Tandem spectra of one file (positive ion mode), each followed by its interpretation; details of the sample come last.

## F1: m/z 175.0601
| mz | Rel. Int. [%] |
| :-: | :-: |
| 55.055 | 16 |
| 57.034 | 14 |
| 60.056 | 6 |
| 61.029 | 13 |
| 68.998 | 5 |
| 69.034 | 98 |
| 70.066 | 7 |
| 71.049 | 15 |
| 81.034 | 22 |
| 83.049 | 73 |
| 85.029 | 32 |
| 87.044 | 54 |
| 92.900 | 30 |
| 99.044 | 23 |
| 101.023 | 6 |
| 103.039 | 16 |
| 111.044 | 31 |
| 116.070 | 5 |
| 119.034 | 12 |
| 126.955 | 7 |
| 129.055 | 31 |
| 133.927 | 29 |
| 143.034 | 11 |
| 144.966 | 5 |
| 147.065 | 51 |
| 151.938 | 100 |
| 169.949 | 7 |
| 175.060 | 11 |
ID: C7H11O5+; most likely C7H10O5 as [M+H]+. No structure assigned. Estimated probability 0.72. RT 59 s.
Peak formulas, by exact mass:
- 55.055 C4H7+
- 57.034 C3H5O+
- 61.029 C2H5O2+
- 68.998 C3HO2+
- 69.034 C4H5O+
- 71.049 C4H7O+
- 81.034 C5H5O+ loss of C2H6O4
- 83.049 C5H7O+ loss of C2H4O4
- 85.029 C4H5O2+ loss of C3H6O3
- 87.044 C4H7O2+ loss of C3H4O3
- 99.044 C5H7O2+ loss of C2H4O3
- 101.023 C4H5O3+ loss of C3H6O2
- 103.039 C4H7O3+ loss of C3H4O2
- 111.044 C6H7O2+ loss of CH2O2 + H2O
- 119.034 C4H7O4+ loss of C3H4O
- 129.055 C6H9O3+ loss of CH2O2
- 143.034 C6H7O4+ loss of CH4O
- 147.065 C6H11O4+ loss of CO
- 175.060 C7H11O5+ precursor
Structure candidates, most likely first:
- 41% O=COC1COC2C(O)COC12 as [M+H]+
- 6% [2-(3,4-dihydroxyoxolan-2-yl)-2-hydroxyethyl] formate, O=COCC(O)C1OCC(O)C1O as [M+H-H2O]+
- 6% 3,5,10,11-tetraoxatricyclo[6.2.1.02,6]undecan-7-ol, OC1C2COC(O2)C2OCOC12 as [M+H]+
- 47% something else

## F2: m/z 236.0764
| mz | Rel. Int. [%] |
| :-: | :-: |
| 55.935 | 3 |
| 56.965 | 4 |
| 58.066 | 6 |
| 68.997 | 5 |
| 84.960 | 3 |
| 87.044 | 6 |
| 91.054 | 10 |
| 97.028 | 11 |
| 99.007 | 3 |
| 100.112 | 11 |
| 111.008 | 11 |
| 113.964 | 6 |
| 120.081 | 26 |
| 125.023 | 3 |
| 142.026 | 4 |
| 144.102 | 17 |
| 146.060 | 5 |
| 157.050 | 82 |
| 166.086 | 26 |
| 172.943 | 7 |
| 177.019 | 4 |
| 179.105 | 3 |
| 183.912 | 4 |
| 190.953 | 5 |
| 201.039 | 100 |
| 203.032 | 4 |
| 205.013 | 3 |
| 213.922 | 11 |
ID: C8H14NO7+; most likely C8H10O7 as [M+NH4]+. No structure assigned. Estimated probability 0.85. RT 60 s.
Peak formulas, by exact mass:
- 68.997 C3HO2+
- 87.044 C4H7O2+
- 91.054 C7H7+
- 97.028 C5H5O2+
- 111.008 C5H3O3+
- 157.050 C7H9O4+ loss of CH5NO3
- 201.039 C8H9O6+ loss of H2O + NH3

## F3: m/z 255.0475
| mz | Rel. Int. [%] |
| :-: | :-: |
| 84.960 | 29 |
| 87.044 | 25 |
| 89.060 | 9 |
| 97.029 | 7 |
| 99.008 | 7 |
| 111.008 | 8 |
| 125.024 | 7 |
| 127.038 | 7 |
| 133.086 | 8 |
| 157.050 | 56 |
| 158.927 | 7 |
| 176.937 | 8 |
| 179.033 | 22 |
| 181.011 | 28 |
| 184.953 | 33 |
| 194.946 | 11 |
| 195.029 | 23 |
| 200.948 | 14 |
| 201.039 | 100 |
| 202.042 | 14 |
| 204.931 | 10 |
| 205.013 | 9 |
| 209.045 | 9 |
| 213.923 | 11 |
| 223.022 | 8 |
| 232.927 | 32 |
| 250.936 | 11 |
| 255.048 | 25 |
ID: By mass alone: 125.024 C6H5O3+, 111.008 C5H3O3+, 99.008 C4H3O3+, 97.029 C5H5O2+, 89.060 C4H9O2+, 87.044 C4H7O2+. RT 63 s.

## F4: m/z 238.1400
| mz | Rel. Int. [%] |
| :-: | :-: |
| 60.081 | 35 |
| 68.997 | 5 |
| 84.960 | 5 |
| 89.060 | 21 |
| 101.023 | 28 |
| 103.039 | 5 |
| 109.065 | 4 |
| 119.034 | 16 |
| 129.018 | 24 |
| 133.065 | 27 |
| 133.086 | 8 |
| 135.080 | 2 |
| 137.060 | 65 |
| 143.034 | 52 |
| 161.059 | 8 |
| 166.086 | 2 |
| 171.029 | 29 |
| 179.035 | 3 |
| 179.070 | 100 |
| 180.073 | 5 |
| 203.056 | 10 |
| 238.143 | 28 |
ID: By mass alone: 103.039 C4H7O3+, 101.023 C4H5O3+, 89.060 C4H9O2+, 60.081 C3H10N+. Often a marker: 89.060 (polyethylene glycol unit); isomers are possible. RT 64 s.

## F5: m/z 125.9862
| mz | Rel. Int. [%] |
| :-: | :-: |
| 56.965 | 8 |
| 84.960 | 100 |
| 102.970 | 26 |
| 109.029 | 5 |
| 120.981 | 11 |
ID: Probably not a sample metabolite as such: calcium adduct ion, CaC3H4NO2+. Estimated probability 0.65. RT 69 s.

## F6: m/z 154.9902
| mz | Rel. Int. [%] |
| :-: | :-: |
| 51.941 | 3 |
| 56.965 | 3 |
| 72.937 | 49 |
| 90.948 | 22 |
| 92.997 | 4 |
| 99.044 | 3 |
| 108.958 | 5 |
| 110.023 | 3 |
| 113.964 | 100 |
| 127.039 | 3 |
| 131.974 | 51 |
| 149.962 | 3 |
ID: Reads as inorganic or metal-containing ion. Estimated probability 0.80. RT 69 s.

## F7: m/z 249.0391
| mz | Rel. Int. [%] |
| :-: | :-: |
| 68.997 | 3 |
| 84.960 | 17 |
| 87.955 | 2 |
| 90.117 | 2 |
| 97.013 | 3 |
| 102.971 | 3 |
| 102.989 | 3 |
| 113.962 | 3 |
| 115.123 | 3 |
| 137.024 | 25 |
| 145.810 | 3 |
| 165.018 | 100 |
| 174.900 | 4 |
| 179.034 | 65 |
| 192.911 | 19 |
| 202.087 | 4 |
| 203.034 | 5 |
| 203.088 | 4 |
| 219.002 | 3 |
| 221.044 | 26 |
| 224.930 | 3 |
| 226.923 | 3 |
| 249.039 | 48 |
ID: C12H9O6+; most likely C12H8O6 as [M+H]+. No structure assigned. Estimated probability 0.70. RT 70 s.
Peak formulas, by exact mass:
- 137.024 C7H5O3+
- 165.018 C8H5O4+ loss of C4H4O2
- 179.034 C9H7O4+ loss of C3H2O2
- 203.034 C11H7O4+ loss of CH2O2
- 221.044 C11H9O5+ loss of CO
- 249.039 C12H9O6+ precursor

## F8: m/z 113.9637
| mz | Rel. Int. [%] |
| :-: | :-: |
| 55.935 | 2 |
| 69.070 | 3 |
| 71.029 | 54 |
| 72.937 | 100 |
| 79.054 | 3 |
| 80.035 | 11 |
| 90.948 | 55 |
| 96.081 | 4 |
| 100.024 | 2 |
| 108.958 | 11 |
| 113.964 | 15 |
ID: Probably not a sample metabolite as such: iron adduct ion, FeC2H4NO+. Estimated probability 0.97. RT 77 s.

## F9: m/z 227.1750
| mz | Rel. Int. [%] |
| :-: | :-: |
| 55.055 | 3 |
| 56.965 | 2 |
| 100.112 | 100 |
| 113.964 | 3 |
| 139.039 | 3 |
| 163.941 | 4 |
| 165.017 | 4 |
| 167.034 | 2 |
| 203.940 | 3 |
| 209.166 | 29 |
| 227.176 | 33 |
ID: C12H23N2O2+; most likely C12H22N2O2 as [M+H]+. No structure assigned. This scan alone may not settle the call. Estimated probability 0.80. RT 79 s.
Peak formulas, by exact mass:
- 100.112 C6H14N+
- 209.166 C12H21N2O+ loss of H2O
- 227.176 C12H23N2O2+ precursor
Structure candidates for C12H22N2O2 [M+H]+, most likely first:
- 35% 1,8-diazacyclotetradecane-2,7-dione, O=C1CCCCC(=O)NCCCCCCN1
- 65% something else

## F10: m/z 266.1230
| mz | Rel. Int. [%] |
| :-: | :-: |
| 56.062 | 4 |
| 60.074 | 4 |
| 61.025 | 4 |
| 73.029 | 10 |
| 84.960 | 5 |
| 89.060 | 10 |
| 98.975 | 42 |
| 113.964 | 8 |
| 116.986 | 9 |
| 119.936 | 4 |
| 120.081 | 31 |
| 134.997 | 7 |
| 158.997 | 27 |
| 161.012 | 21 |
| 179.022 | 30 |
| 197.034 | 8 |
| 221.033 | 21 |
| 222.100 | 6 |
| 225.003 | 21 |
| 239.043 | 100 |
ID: By mass alone: 120.081 C8H10N+, 89.060 C4H9O2+, 73.029 C3H5O2+. Often a marker: 120.081 (phenylalanine immonium); isomers are possible. RT 79 s.

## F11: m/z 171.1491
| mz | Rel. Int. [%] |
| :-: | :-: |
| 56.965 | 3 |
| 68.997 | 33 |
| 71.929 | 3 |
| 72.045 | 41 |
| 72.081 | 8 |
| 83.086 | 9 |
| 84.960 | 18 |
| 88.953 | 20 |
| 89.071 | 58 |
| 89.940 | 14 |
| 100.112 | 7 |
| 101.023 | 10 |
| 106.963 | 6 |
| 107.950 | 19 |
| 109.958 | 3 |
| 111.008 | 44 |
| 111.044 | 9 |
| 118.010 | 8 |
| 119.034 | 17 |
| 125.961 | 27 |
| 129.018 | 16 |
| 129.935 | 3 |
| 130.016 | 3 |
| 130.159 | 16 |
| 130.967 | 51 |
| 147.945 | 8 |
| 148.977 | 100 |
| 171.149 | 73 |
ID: Best ion formula, uncertain: C9H19N2O+. Some main peaks are unassigned, so the spectrum may be mixed. RT 80 s.

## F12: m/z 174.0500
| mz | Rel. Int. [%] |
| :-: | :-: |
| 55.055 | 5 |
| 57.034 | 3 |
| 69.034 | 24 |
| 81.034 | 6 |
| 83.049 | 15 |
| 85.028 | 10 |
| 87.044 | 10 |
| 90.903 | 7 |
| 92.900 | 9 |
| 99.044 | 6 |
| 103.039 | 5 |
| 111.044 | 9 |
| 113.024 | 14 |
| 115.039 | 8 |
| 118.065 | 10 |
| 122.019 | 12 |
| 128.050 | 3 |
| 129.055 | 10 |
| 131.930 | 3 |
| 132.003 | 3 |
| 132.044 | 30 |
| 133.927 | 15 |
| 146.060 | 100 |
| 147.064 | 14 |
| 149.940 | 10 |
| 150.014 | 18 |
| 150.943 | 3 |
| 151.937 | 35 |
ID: By mass alone: 103.039 C4H7O3+. RT 81 s.

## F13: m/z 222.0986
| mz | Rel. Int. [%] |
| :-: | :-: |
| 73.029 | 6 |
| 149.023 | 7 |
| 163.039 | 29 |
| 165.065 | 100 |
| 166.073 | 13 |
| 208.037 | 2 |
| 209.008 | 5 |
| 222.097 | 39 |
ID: Best ion formula, uncertain: C8H16NO6+. This scan alone may not settle the call. RT 81 s.

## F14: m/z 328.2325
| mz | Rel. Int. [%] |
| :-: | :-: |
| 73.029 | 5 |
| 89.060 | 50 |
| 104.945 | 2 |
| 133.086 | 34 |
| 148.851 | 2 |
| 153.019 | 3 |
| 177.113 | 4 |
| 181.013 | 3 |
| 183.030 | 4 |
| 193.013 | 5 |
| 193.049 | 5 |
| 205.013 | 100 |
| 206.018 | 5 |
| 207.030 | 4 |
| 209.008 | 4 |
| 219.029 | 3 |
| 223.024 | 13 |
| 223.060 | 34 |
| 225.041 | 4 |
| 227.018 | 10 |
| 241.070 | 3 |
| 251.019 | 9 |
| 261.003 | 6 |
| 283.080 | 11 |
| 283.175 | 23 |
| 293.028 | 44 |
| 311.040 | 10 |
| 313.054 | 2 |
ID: Best ion formula, uncertain: C14H34NO7+. This scan alone may not settle the call. Some main peaks are unassigned, so the spectrum may be mixed. RT 81 s.

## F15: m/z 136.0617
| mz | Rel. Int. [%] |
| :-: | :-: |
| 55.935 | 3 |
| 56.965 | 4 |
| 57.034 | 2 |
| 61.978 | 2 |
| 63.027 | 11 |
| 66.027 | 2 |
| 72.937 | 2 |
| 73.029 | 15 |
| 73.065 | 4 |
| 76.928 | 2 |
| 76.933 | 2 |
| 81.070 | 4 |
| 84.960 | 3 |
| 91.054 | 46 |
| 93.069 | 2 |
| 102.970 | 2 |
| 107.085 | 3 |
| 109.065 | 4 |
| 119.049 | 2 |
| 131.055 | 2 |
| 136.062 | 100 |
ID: Best ion formula, uncertain: C5H6N5+. RT 81 s.

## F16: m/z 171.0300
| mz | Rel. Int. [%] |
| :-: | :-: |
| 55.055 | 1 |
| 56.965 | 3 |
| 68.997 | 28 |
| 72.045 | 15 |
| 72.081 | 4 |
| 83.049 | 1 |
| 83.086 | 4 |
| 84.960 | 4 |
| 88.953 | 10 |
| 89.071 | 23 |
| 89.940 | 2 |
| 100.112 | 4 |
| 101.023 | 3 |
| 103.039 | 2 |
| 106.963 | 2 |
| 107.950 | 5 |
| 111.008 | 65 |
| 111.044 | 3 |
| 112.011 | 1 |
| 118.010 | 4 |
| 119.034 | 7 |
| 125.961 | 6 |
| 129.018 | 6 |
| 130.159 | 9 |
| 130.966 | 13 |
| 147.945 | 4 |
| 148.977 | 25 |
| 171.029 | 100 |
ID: C7H7O5+; most likely C7H6O5 as [M+H]+. No structure assigned. RT 82 s.

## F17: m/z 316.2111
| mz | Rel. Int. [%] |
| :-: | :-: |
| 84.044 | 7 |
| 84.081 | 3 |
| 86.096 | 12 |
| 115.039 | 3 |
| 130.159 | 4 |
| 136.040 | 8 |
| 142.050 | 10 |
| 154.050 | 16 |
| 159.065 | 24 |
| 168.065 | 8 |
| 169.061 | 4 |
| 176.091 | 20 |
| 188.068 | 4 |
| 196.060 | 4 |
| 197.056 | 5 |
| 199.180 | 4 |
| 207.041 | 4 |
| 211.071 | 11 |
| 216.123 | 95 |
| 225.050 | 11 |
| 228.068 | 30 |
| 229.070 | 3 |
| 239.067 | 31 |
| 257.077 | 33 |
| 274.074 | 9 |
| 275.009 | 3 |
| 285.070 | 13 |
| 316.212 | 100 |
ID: Best ion formula, uncertain: C16H30NO5+. Estimated probability 0.65. RT 83 s.
Peak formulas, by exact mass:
- 84.044 C4H6NO+
- 86.096 C5H12N+
- 130.159 C8H20N+
- 136.040 C7H6NO2+
- 142.050 C6H8NO3+
- 154.050 C7H8NO3+
- 159.065 C7H11O4+
- 168.065 C8H10NO3+
- 176.091 C7H14NO4+
- 216.123 C10H18NO4+
- 316.212 C16H30NO5+ precursor
Structure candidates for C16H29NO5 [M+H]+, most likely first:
- 16% COC(=O)CCC(=O)OCCN1C(C)(C)CC(O)CC1(C)C
- 11% C=C(CC(=O)OC)OOCCN1C(C)(C)CC(O)CC1(C)C
- 4% COC(=O)CCC(=O)OCCN1C(C)(C)CCC(O)C1(C)C
- 69% something else

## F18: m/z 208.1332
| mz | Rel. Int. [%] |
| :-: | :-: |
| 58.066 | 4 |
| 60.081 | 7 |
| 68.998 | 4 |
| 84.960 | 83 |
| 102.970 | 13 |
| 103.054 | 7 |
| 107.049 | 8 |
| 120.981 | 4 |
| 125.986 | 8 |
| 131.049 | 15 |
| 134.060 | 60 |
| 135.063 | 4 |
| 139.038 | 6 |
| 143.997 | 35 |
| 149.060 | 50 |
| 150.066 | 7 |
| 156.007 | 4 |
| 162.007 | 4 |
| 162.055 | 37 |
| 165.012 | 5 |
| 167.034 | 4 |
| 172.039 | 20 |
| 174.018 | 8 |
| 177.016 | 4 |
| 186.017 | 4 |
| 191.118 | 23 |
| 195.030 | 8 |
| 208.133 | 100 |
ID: Composition C12H18NO2+; not identified further. This scan alone may not settle the call. RT 83 s.

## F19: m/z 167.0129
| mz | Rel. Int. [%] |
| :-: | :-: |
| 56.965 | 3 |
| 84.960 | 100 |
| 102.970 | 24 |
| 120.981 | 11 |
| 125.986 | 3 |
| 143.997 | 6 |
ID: Reads as inorganic or metal-containing ion. Estimated probability 0.80. RT 88 s.

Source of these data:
Source given for the study: environmental samples
Acquired on: Q Exactive
Preparation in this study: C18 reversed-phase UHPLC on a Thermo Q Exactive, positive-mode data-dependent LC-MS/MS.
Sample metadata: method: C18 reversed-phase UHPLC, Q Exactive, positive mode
Dataset: EMP 500 Metabolomics
Tags: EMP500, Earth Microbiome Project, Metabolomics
